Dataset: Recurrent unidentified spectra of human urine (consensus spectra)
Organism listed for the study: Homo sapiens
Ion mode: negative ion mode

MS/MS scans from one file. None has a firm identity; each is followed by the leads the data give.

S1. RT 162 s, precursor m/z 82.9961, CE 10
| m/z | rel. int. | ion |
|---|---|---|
| 55.0187 | 1 |  |
| 56.9802 | 6 | C2HS- loss of C2H2 |
| 81.0343 | 1 |  |
| 82.9959 | 100 | C4H3S- precursor |
What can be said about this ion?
Ion C4H3S-, likely [M-H]- of C4H4S; structure open.
Structure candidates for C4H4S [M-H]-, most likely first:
Thiophene, c1ccsc1 (0.25)
2-methylidenecyclopropane-1-thione, C=C1CC1=S (0.04)
other (0.71)

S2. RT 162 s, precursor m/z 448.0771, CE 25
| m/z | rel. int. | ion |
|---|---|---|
| 88.9870 | 6 | C2HO4- |
| 96.9591 | 100 | HO4S- |
What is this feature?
Tentatively Glucolesquerellin, CSCCCCCCC(=NOS(=O)(=O)O)SC1OC(CO)C(O)C(O)C1O (C14H27NO9S3, [M-H]-).
Structure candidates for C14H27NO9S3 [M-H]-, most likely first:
Glucolesquerellin, CSCCCCCCC(=NOS(=O)(=O)O)SC1OC(CO)C(O)C(O)C1O (0.65)
other (0.35)

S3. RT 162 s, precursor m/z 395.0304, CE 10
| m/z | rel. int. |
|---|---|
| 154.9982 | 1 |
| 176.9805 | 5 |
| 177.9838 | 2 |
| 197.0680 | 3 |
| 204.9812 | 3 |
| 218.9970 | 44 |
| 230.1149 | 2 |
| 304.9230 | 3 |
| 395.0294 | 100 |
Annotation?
Precursor loses C6H8O6 to 218.9970. Formula candidates: C13H17O10P2-, score 0.52. The first would be C13H18O10P2 as [M-H]-. If C13H17O10P2-: peaks explained: 218.9970 C7H9O4P2-, 204.9812 C6H7O4P2-, 197.0680 C6H13O7-. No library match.
